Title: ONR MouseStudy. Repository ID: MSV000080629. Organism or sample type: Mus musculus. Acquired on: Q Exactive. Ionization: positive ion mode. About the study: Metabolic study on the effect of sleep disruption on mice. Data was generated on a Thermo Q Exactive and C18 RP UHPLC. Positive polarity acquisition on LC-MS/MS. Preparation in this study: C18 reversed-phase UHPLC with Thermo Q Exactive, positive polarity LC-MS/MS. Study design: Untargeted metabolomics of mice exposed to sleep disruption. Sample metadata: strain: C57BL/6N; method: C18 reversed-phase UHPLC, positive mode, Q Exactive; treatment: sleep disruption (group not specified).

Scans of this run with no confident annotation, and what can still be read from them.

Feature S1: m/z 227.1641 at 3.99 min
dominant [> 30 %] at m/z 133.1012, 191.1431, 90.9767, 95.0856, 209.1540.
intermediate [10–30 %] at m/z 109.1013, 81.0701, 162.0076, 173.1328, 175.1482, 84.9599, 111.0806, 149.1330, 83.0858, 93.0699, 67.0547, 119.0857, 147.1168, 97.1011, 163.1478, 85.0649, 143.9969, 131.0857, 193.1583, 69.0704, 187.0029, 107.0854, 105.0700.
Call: Likely formula C13H22O3 ([M+H]+, ion C13H23O3+). Confidence 0.82.
Structure candidates for C13H22O3 [M+H]+, most likely first: tridecane-2,7,12-trione, CC(=O)CCCCC(=O)CCCCC(C)=O, p=20%; other, p=80%
Peak formulas, by exact mass: 209.1540 C13H21O2+ (loss of H2O); 191.1431 C13H19O+ (loss of 2 H2O); 173.1328 C13H17+ (loss of 3 H2O); 163.1478 C12H19+ (loss of CH2O2 + H2O); 149.1330 C11H17+ (loss of C2H6O3); 147.1168 C11H15+ (loss of C2H8O3); 133.1012 C10H13+ (loss of C3H10O3); 131.0857 C10H11+ (loss of C3H12O3); 119.0857 C9H11+ (loss of C4H12O3); 111.0806 C7H11O+ (loss of C6H12O2); 109.1013 C8H13+ (loss of C5H10O3); 107.0854 C8H11+ (loss of C5H12O3); 105.0700 C8H9+ (loss of C5H14O3); 97.1011 C7H13+ (loss of C6H10O3); 95.0856 C7H11+ (loss of C6H12O3); 93.0699 C7H9+ (loss of C6H14O3); 85.0649 C5H9O+ (loss of C8H14O2); 83.0858 C6H11+ (loss of C7H12O3); 81.0701 C6H9+ (loss of C7H14O3); 69.0704 C5H9+ (loss of C8H14O3); 67.0547 C5H7+ (loss of C8H16O3)

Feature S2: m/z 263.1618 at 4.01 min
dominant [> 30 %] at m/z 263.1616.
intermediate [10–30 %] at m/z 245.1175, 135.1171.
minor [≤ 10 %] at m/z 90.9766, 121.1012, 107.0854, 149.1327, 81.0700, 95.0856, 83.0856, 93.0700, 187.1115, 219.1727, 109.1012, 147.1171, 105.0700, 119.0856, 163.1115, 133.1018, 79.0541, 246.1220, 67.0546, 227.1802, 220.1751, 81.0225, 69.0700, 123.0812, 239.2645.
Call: Mass differences fit CO2 to 219.1727. Small ions: 149.1327 C11H17+, 135.1171 C10H15+, 123.0812 C8H11O+, 121.1012 C9H13+, 109.1012 C8H13+, 107.0854 C8H11+, 95.0856 C7H11+, 93.0700 C7H9+, 83.0856 C6H11+, 81.0700 C6H9+, 79.0541 C6H7+, 69.0700 C5H9+, 67.0546 C5H7+.

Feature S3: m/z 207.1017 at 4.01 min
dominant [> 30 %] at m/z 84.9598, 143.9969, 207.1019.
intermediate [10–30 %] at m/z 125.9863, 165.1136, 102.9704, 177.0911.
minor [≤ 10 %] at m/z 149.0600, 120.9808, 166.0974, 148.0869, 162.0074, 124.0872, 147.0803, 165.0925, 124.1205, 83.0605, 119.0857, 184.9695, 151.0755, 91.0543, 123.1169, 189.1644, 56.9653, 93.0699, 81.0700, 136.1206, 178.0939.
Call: Reads as calcium adduct ion (CaC6H19N2O3+). Confidence 0.75.

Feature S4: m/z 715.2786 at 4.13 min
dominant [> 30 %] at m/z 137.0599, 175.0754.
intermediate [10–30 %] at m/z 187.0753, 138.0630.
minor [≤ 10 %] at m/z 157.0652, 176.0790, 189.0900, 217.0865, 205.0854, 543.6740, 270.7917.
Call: Likely formula C40H42O12 ([M+H]+, ion C40H43O12+). Confidence 0.85.
Structure candidates for C40H42O12 [M+H]+, most likely first: COc1cc(C2OCC3C(c4cc(OC)c(O)c(-c5cc(C6OCC7C(c8ccc(O)c(OC)c8)OCC67)cc(OC)c5O)c4)OCC23)ccc1O, p=43%; other, p=57%
Peak formulas, by exact mass: 217.0865 C13H13O3+; 205.0854 C12H13O3+; 189.0900 C12H13O2+; 187.0753 C12H11O2+; 175.0754 C11H11O2+; 157.0652 C11H9O+; 137.0599 C8H9O2+

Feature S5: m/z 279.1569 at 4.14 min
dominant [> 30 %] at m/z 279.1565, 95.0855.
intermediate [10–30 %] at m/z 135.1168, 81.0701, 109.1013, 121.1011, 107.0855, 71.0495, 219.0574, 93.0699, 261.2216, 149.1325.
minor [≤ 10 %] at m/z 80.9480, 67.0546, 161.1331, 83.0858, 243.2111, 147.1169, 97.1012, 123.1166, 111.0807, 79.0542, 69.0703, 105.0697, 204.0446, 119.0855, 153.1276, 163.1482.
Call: Best ion formula, uncertain: C14H24NaO4+. Confidence 0.59.
Peak formulas, by exact mass: 279.1565 precursor; 163.1482 C12H19+ (loss of C2H5NaO4); 161.1331 C12H17+ (loss of C2H7NaO4); 153.1276 C10H17O+ (loss of C4H7NaO3); 149.1325 C11H17+ (loss of C3H7NaO4); 147.1169 C11H15+ (loss of C3H9NaO4); 135.1168 C10H15+ (loss of C4H9NaO4); 123.1166 C9H15+ (loss of C5H9NaO4); 121.1011 C9H13+ (loss of C5H11NaO4); 119.0855 C9H11+ (loss of C5H13NaO4); 111.0807 C7H11O+ (loss of C7H13NaO3); 109.1013 C8H13+ (loss of C6H11NaO4); 107.0855 C8H11+ (loss of C6H13NaO4); 105.0697 C8H9+ (loss of C6H15NaO4); 97.1012 C7H13+ (loss of C7H11NaO4); 95.0855 C7H11+ (loss of C7H13NaO4); 93.0699 C7H9+ (loss of C7H15NaO4); 83.0858 C6H11+ (loss of C8H13NaO4); 81.0701 C6H9+ (loss of C8H15NaO4); 79.0542 C6H7+; 71.0495 C4H7O+; 69.0703 C5H9+; 67.0546 C5H7+

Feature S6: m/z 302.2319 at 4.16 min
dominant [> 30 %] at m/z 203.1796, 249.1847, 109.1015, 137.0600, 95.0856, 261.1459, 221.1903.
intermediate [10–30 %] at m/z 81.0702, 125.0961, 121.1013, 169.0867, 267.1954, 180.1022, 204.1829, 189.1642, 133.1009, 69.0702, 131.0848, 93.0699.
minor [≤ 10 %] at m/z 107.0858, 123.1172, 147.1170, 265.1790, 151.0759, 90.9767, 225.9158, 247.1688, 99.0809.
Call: Best ion formula, uncertain: C16H32NO4+. Confidence 0.85.
Peak formulas, by exact mass: 267.1954 C16H27O3+ (loss of H2O + NH3); 249.1847 C16H25O2+ (loss of 2 H2O + NH3); 221.1903 C15H25O+ (loss of CH7NO3); 203.1796 C15H23+ (loss of CH9NO4); 189.1642 C14H21+ (loss of C2H11NO4); 151.0759 C9H11O2+ (loss of C7H21NO2); 147.1170 C11H15+ (loss of C5H17NO4); 137.0600 C8H9O2+ (loss of C8H23NO2); 133.1009 C10H13+ (loss of C6H19NO4); 131.0848 C10H11+ (loss of C6H21NO4); 125.0961 C8H13O+ (loss of C8H19NO3); 123.1172 C9H15+ (loss of C7H17NO4); 121.1013 C9H13+ (loss of C7H19NO4); 109.1015 C8H13+ (loss of C8H19NO4); 107.0858 C8H11+ (loss of C8H21NO4); 99.0809 C6H11O+; 95.0856 C7H11+; 93.0699 C7H9+; 81.0702 C6H9+; 69.0702 C5H9+

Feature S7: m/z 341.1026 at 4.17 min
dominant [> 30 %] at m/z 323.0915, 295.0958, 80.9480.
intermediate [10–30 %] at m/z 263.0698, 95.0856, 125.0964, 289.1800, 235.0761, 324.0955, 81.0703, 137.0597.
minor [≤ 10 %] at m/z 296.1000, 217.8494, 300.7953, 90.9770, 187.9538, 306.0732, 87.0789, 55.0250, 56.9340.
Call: Likely formula C19H16O6 ([M+H]+, ion C19H17O6+). Confidence 0.81.
Structure candidates for C19H16O6 [M+H]+, most likely first: COc1cc(-c2c(O)c(C=O)cc3ccc(O)c(OC)c23)ccc1O, p=7%; COc1cc(-c2cc3cc(C=CC(=O)O)cc(OC)c3o2)ccc1O, p=5%; COc1ccc(-c2cc3cc(C=CC(=O)O)cc(OC)c3o2)cc1O, p=3%; other, p=85%
Peak formulas, by exact mass: 323.0915 C19H15O5+ (loss of H2O); 295.0958 C18H15O4+ (loss of CH2O2); 263.0698 C17H11O3+ (loss of C2H6O3); 235.0761 C16H11O2+ (loss of C3H6O4); 137.0597 C8H9O2+; 95.0856 C7H11+; 81.0703 C6H9+

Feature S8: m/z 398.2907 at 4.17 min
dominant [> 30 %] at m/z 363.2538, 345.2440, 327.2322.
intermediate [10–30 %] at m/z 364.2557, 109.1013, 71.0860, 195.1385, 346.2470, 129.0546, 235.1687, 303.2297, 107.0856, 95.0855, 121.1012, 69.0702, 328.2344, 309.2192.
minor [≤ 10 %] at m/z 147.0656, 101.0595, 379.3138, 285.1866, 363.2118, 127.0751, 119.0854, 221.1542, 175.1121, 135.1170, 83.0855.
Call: Best ion formula, uncertain: C22H40NO5+. Confidence 0.83.
Peak formulas, by exact mass: 363.2538 C22H35O4+ (loss of H2O + NH3); 345.2440 C22H33O3+ (loss of 2 H2O + NH3); 327.2322 C22H31O2+ (loss of H9NO3); 285.1866 C19H25O2+ (loss of C3H15NO3); 235.1687 C15H23O2+ (loss of C7H17NO3); 221.1542 C14H21O2+ (loss of C8H19NO3); 195.1385 C12H19O2+; 175.1121 C12H15O+; 147.0656 C6H11O4+; 135.1170 C10H15+; 129.0546 C6H9O3+; 127.0751 C7H11O2+; 121.1012 C9H13+; 119.0854 C9H11+; 109.1013 C8H13+; 107.0856 C8H11+; 101.0595 C5H9O2+; 95.0855 C7H11+; 83.0855 C6H11+; 71.0860 C5H11+; 69.0702 C5H9+

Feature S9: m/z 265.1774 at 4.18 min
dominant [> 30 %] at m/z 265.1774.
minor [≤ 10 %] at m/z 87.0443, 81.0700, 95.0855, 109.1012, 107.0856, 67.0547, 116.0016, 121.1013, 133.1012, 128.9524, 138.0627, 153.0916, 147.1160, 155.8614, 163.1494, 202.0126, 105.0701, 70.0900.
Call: Small ions: 147.1160 C11H15+, 109.1012 C8H13+, 95.0855 C7H11+, 87.0443 C4H7O2+, 81.0700 C6H9+, 67.0547 C5H7+.

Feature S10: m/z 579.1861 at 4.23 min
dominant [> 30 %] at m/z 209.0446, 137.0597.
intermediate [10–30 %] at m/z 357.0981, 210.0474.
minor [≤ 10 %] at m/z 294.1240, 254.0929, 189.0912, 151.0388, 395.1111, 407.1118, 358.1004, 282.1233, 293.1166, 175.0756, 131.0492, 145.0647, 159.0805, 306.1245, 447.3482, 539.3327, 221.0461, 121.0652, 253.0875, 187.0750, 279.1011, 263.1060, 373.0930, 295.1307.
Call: Ranked ion formulas (unconfirmed): C31H31O11+, score 0.23.

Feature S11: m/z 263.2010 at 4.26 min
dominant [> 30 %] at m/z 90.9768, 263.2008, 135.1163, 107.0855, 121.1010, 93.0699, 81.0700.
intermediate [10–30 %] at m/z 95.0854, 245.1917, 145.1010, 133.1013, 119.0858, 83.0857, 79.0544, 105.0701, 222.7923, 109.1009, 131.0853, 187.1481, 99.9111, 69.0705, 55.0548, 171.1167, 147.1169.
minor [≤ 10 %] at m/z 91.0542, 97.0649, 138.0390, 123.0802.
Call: The ion is C17H27O2+. Confidence 1.00.
Peak formulas, by exact mass: 263.2008 precursor; 187.1481 C14H19+ (loss of C3H8O2); 147.1169 C11H15+ (loss of C6H12O2); 145.1010 C11H13+ (loss of C6H14O2); 135.1163 C10H15+ (loss of C7H12O2); 133.1013 C10H13+ (loss of C7H14O2); 131.0853 C10H11+ (loss of C7H16O2); 123.0802 C8H11O+ (loss of C9H16O); 121.1010 C9H13+ (loss of C8H14O2); 119.0858 C9H11+ (loss of C8H16O2); 109.1009 C8H13+ (loss of C9H14O2); 107.0855 C8H11+ (loss of C9H16O2); 105.0701 C8H9+ (loss of C9H18O2); 97.0649 C6H9O+ (loss of C11H18O); 95.0854 C7H11+ (loss of C10H16O2); 93.0699 C7H9+ (loss of C10H18O2); 91.0542 C7H7+ (loss of C10H20O2); 83.0857 C6H11+ (loss of C11H16O2); 81.0700 C6H9+ (loss of C11H18O2); 79.0544 C6H7+ (loss of C11H20O2); 69.0705 C5H9+ (loss of C12H18O2); 55.0548 C4H7+

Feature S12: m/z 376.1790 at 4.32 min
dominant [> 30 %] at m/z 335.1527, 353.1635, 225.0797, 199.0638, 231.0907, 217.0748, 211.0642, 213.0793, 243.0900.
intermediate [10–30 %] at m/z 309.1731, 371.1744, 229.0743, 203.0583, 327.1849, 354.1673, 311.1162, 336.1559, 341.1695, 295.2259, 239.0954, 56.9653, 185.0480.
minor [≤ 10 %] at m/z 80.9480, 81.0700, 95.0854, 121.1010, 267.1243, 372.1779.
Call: Small ions: 95.0854 C7H11+, 81.0700 C6H9+.

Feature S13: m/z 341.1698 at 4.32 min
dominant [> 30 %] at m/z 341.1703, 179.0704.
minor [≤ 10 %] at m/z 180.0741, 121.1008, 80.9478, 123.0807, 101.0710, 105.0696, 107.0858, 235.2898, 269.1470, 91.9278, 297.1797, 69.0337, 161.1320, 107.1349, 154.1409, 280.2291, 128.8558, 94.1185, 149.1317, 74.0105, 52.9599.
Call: Small ions: 121.1008 C9H13+. Ranked ion formulas (unconfirmed): C16H25N2O6+, score 0.29.

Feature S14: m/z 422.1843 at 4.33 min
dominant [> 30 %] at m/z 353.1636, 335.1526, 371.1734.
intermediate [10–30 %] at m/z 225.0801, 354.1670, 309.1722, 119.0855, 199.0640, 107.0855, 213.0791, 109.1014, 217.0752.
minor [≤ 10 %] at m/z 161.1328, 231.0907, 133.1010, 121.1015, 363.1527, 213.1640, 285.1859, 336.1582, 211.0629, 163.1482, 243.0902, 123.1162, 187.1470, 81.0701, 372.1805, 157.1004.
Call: Small ions: 163.1482 C12H19+, 161.1328 C12H17+, 157.1004 C12H13+, 133.1010 C10H13+, 123.1162 C9H15+, 121.1015 C9H13+, 119.0855 C9H11+, 109.1014 C8H13+, 107.0855 C8H11+, 81.0701 C6H9+.

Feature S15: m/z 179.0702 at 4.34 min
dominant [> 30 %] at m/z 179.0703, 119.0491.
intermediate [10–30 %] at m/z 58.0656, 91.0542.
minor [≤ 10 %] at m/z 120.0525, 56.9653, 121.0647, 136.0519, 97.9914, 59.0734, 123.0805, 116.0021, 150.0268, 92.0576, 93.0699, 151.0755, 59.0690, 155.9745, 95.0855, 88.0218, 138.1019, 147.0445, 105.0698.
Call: Likely formula C10H10O3 ([M+H]+, ion C10H11O3+). Confidence 0.85.
Peak formulas, by exact mass: 179.0703 precursor; 121.0647 C8H9O+ (loss of C2H2O2); 119.0491 C8H7O+ (loss of C2H4O2); 91.0542 C7H7+ (loss of C3H4O3)

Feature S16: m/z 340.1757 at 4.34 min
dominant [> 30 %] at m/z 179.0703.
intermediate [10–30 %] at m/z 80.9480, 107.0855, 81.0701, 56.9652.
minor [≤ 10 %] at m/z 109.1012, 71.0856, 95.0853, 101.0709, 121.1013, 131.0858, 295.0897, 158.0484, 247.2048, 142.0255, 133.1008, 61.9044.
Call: Small ions: 131.0858 C10H11+, 121.1013 C9H13+, 109.1012 C8H13+, 107.0855 C8H11+, 101.0709 C4H9N2O+, 95.0853 C7H11+, 81.0701 C6H9+, 71.0856 C5H11+. Ranked ion formulas (unconfirmed): C17H26NO6+, score 0.34.

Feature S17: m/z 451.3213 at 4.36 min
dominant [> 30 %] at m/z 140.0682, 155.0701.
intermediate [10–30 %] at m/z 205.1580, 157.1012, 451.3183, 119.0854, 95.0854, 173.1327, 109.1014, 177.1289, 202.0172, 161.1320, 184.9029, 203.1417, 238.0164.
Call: Small ions: 173.1327 C13H17+, 161.1320 C12H17+, 157.1012 C12H13+, 119.0854 C9H11+, 109.1014 C8H13+, 95.0854 C7H11+.

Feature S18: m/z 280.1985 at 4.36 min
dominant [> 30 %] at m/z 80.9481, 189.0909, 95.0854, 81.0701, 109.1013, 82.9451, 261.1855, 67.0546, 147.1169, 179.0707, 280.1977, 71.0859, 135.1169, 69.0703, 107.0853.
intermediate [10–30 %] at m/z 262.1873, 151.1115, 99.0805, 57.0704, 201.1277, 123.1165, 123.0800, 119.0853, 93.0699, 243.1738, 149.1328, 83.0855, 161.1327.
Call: Small ions: 123.1165 C9H15+, 109.1013 C8H13+, 95.0854 C7H11+, 83.0855 C6H11+, 81.0701 C6H9+, 71.0859 C5H11+, 69.0703 C5H9+, 67.0546 C5H7+, 57.0704 C4H9+.

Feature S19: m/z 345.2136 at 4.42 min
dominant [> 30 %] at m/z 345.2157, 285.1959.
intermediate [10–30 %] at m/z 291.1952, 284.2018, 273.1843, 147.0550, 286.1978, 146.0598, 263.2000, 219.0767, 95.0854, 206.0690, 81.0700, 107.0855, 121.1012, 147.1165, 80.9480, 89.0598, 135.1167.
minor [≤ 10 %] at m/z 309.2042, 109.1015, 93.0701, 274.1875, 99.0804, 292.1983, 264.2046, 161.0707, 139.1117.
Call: Small ions: 147.1165 C11H15+, 135.1167 C10H15+, 121.1012 C9H13+, 109.1015 C8H13+, 107.0855 C8H11+, 95.0854 C7H11+, 93.0701 C7H9+, 89.0598 C4H9O2+, 81.0700 C6H9+.
